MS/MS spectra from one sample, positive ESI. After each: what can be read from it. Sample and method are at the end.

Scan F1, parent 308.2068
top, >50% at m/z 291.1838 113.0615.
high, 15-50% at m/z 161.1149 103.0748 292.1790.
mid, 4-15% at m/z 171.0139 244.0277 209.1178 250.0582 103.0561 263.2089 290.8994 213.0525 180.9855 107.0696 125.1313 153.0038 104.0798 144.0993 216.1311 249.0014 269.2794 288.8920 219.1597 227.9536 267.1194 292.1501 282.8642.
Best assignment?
Low-mass fragments fit 125.1313 C9H17+, 107.0696 C4H11O3+. No confident formula. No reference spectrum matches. Retention 217 s.

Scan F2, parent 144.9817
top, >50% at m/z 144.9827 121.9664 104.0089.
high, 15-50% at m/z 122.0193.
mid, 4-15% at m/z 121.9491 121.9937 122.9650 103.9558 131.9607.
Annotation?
Reads as iron adduct ion (FeC3H7NO2+). Retention 217 s.

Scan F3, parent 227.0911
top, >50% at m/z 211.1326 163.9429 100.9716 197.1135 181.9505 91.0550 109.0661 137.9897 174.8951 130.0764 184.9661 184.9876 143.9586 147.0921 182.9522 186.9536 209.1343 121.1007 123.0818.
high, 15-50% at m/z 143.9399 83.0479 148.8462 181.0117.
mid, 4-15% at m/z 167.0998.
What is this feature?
Low-mass fragments fit 121.1007 C9H13+, 91.0550 C7H7+. Possible markers: 91.0550 (benzyl or tropylium). No confident formula. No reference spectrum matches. Retention 227 s.

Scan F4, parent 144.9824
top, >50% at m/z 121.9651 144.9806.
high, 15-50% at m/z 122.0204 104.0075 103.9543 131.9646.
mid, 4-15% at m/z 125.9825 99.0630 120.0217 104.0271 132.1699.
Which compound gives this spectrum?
Reads as iron adduct ion (FeC3H7NO2+). Retention 246 s.

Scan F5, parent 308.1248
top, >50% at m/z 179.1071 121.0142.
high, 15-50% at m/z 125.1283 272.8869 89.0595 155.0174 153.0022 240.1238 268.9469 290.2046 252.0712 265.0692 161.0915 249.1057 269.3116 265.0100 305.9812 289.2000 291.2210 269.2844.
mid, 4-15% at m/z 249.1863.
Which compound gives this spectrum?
Low-mass fragments fit 161.0915 C6H13N2O3+, 89.0595 C4H9O2+. Possible markers: 89.0595 (polyethylene glycol unit). No confident formula. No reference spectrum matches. Retention 246 s.

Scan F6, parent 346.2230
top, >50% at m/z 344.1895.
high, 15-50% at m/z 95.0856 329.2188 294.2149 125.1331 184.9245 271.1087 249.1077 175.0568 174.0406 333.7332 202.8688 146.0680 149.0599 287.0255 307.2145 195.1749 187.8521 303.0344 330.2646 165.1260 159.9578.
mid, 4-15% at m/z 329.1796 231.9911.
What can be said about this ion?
Low-mass fragments fit 125.1331 C9H17+, 95.0856 C7H11+. No confident formula. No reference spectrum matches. Retention 257 s.

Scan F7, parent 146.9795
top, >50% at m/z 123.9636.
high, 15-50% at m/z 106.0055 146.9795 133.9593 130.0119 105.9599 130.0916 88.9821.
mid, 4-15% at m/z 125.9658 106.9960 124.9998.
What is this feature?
Reads as inorganic or metal-containing ion. Retention 258 s.

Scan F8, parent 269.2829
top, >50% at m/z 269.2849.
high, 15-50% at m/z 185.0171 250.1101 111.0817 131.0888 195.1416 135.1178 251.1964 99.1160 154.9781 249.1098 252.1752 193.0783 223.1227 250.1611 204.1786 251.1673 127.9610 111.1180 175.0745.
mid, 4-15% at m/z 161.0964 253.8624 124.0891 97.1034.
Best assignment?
Best ion formula, uncertain: C18H37O+. This scan alone may not settle the call. Much of the strong signal is not assigned to this ion. Retention 265 s.

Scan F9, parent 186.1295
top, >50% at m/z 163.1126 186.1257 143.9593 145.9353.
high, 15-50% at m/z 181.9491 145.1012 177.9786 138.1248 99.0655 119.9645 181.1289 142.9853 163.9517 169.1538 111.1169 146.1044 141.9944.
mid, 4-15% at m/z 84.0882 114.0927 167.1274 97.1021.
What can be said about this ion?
Losses from the precursor: CH4S to 138.1248. Low-mass fragments fit 145.1012 C11H13+, 111.1169 C8H15+. No confident formula. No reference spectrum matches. Retention 278 s.

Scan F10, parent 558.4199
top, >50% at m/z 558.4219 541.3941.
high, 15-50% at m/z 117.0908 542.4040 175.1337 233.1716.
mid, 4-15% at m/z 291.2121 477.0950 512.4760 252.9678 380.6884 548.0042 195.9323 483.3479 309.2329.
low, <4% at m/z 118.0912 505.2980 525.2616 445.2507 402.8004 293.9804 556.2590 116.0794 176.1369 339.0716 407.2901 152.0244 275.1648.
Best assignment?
Losses from the precursor: NH3 to 541.3941. No confident formula. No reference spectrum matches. Retention 281 s.

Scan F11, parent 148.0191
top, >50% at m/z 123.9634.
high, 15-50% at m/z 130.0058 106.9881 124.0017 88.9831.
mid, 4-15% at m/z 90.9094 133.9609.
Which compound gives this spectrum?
Reads as inorganic or metal-containing ion. Retention 282 s.

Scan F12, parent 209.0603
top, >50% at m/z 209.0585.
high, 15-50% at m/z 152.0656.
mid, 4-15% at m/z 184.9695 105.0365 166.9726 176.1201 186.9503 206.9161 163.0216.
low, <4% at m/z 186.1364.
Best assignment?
Best ion formula, uncertain: C14H9O2+. Possibly formed in the source. Retention 283 s.

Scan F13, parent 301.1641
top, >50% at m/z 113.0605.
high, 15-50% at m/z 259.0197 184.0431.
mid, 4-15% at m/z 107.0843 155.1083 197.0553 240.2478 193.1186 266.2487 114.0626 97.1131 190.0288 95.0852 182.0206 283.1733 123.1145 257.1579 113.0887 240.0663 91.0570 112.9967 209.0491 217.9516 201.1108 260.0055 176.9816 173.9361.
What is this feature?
Low-mass fragments fit 113.0605 C6H9O2+, 95.0852 C7H11+. No confident formula. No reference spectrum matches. Retention 294 s.

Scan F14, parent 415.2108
top, >50% at m/z 119.0850 [C9H11+].
high, 15-50% at m/z 395.1905.
mid, 4-15% at m/z 169.0708 [C5H13O6+] 258.1433 157.0841 251.1442 [C18H19O+] 264.9079 380.2950 198.9661 245.1894 [C17H25O+] 298.0323 372.2170 107.0890 197.0954 [C14H13O+] 99.0427 223.0901 394.0946 378.4097 147.0667 301.2502 385.2347 325.2809 354.2271 147.0325 293.2094 198.1068 390.7468 224.9895.
Best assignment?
Likely formula C24H30O6 ([M+H]+, ion C24H31O6+). This scan alone may not settle the call. Retention 312 s.

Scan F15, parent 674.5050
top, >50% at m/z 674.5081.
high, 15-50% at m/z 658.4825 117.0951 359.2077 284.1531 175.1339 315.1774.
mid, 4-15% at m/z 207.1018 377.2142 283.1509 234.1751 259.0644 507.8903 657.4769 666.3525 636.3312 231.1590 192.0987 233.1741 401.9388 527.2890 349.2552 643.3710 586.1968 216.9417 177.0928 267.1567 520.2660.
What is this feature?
Best ion formula, uncertain: C33H72NO12+. Another ion of the same compound would help confirm this. Retention 314 s.

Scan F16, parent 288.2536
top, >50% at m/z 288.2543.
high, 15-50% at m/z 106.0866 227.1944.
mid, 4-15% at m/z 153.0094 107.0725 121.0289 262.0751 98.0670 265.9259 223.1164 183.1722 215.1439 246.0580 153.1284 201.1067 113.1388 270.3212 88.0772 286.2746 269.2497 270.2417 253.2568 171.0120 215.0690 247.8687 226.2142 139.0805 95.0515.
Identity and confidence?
[M+H]+ of C16H33NO3; a weak lead is Lauryl diethanolamide, CCCCCCCCCCCC(=O)N(CCO)CCO or something close to it. Retention 315 s.

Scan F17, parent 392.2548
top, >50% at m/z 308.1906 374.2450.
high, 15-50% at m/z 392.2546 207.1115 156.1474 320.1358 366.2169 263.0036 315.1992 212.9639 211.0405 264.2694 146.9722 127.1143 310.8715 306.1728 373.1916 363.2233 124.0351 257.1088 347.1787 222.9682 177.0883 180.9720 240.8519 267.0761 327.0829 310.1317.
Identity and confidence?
Best ion formula, uncertain: C21H34N3O4+. Much of the strong signal is not assigned to this ion. Retention 326 s.

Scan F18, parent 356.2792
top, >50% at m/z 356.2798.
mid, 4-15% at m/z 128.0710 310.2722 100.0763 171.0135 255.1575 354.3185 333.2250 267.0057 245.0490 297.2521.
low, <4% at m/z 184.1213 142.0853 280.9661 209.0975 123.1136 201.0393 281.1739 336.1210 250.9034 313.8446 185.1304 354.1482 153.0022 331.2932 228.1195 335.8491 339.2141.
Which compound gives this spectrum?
Composition C20H38NO4+; not identified further. Retention 333 s.

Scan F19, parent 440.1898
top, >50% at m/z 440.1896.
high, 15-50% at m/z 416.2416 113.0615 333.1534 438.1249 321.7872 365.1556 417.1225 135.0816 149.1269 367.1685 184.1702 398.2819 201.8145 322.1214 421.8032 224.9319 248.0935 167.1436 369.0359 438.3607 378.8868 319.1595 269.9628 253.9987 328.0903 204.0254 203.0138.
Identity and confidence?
Losses from the precursor: C2H5NO2 to 365.1556. Low-mass fragments fit 167.1436 C11H19O+. No confident formula. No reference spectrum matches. Retention 339 s.

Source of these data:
Sample origin: Homo sapiens
Mass spectrometer: maXis
Preparation in this study: Saliva extracted with methanol-water (4:1); reverse-phase C18 LC-MS/MS, positive electrospray ionisation, maXis QTOF; features processed with MZmine2 and GNPS.
This injection: dentition stage: Mixed; extract: methanol-water (4:1); method: C18 reverse phase, ESI positive, maXis; clinical group: severe dental caries; material: saliva
Dataset: Children Saliva
